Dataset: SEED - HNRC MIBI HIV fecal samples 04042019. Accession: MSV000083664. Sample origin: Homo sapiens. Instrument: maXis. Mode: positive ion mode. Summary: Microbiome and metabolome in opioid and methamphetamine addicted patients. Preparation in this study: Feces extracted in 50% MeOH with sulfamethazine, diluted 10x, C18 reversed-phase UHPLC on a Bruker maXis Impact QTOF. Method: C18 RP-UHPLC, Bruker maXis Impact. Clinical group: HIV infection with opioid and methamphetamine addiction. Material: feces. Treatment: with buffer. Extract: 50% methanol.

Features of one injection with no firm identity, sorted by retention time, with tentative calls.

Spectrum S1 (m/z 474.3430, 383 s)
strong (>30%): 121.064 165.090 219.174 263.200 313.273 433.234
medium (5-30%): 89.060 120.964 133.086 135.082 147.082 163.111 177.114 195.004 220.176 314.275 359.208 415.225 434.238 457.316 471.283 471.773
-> Ion C25H48NO7+, likely [M+NH4]+ of C25H44O7; structure open.

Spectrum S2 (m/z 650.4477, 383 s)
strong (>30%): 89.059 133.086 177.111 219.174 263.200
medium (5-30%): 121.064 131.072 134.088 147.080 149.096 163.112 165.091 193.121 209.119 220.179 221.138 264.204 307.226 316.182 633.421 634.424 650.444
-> [M+NH4]+ of C33H60O11; a weak lead is CCCCCCCCOc1ccc(COCCOCCOCCOCCOCCOCCOCCOCCOCCO)cc1 or something close to it. Likely class: Benzene and substituted derivatives. (p = 0.51).
Peak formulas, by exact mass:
650.444 C33H64NO11+ (precursor)
633.421 C33H61O11+ (loss of NH3)
307.226 C19H31O3+
263.200 C17H27O2+
221.138 C10H21O5+
219.174 C15H23O+
209.119 C15H15N+•
193.121 C12H17O2+
177.111 C8H17O4+
165.091 C10H13O2+
149.096 C10H13O+
147.080 C10H11O+
133.086 C6H13O3+
121.064 C8H9O+
89.059 C4H9O2+

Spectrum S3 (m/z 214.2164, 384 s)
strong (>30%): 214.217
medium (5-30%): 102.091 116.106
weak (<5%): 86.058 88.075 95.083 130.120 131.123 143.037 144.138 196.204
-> Ion C13H28NO+, likely [M+H]+ of C13H27NO; structure open. This scan alone may not settle the call. (p = 0.85).
Ranked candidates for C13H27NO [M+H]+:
0.30 N-octylpentanamide, CCCCCCCCNC(=O)CCCC
0.17 6-methyl-N-pentylheptanamide, CCCCCNC(=O)CCCCC(C)C
0.13 N-pentyloctanamide, CCCCCCCC(=O)NCCCCC
0.05 N-methyldodecanamide, CCCCCCCCCCCC(=O)NC
0.35 something else
Peak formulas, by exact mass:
214.217 C13H28NO+ (precursor)
144.138 C8H18NO+ (loss of C5H10)
116.106 C6H14NO+ (loss of C7H14)
102.091 C5H12NO+ (loss of C8H16)
88.075 C4H10NO+ (loss of C9H18)

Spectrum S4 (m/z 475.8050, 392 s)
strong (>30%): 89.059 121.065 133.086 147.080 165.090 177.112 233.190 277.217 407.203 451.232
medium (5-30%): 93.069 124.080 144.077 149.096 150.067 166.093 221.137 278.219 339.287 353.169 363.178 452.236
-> Fragments with one fitting formula: 149.096 C10H13O+, 133.086 C6H13O3+, 121.065 C8H9O+, 93.069 C7H9+, 89.059 C4H9O2+. Possible markers: 133.086 (polyethylene glycol unit), 89.059 (polyethylene glycol unit). No formula scored well. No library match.

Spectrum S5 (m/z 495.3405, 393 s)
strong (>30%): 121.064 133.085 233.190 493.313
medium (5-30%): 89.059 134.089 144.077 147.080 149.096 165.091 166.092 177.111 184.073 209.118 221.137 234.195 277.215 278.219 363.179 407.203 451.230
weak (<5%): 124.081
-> Fragments with one fitting formula: 165.091 C10H13O2+, 149.096 C10H13O+, 121.064 C8H9O+, 89.059 C4H9O2+. Possible markers: 89.059 (polyethylene glycol unit). No formula scored well. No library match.

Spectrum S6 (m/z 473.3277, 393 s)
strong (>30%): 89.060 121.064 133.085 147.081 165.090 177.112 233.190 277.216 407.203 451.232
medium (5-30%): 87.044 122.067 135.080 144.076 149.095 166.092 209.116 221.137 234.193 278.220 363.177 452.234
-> Fragments with one fitting formula: 149.095 C10H13O+, 135.080 C9H11O+, 133.085 C6H13O3+, 121.064 C8H9O+, 89.060 C4H9O2+, 87.044 C4H7O2+. Possible markers: 133.085 (polyethylene glycol unit), 89.060 (polyethylene glycol unit). No formula scored well. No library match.

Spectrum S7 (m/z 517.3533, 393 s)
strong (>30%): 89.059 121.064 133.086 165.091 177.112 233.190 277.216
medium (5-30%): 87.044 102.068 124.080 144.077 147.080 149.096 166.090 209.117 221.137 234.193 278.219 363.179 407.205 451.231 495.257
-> Fragments with one fitting formula: 149.096 C10H13O+, 144.077 C5H10N3O2+, 133.086 C6H13O3+, 121.064 C8H9O+, 89.059 C4H9O2+, 87.044 C4H7O2+. Possible markers: 133.086 (polyethylene glycol unit), 89.059 (polyethylene glycol unit). No formula scored well. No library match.

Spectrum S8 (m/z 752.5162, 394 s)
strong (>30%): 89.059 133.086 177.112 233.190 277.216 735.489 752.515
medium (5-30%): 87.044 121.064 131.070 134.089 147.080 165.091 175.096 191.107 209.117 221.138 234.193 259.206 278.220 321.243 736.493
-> [M+NH4]+ of C38H70O13; a weak lead is CC(C)(C)CC(C)(C)c1ccc(OCCOCCOCCOCCOCCOCCOCCOCCOCCOCCOCCOCCO)cc1 or something close to it. (p = 0.52).
Ranked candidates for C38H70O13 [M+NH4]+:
0.47 CC(C)(C)CC(C)(C)c1ccc(OCCOCCOCCOCCOCCOCCOCCOCCOCCOCCOCCOCCO)cc1
0.12 CCCCCCCCc1ccc(OCCOCCOCCOCCOCCOCCOCCOCCOCCOCCOCCOCCO)cc1
0.41 something else
Peak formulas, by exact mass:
752.515 C38H74NO13+ (precursor)
735.489 C38H71O13+ (loss of NH3)
321.243 C20H33O3+
277.216 C18H29O2+
259.206 C18H27O+
233.190 C16H25O+
221.138 C10H21O5+
209.117 C12H17O3+
191.107 C12H15O2+
177.112 C8H17O4+
175.096 C8H15O4+
165.091 C10H13O2+
147.080 C10H11O+
133.086 C6H13O3+
131.070 C6H11O3+
121.064 C8H9O+
89.059 C4H9O2+
87.044 C4H7O2+
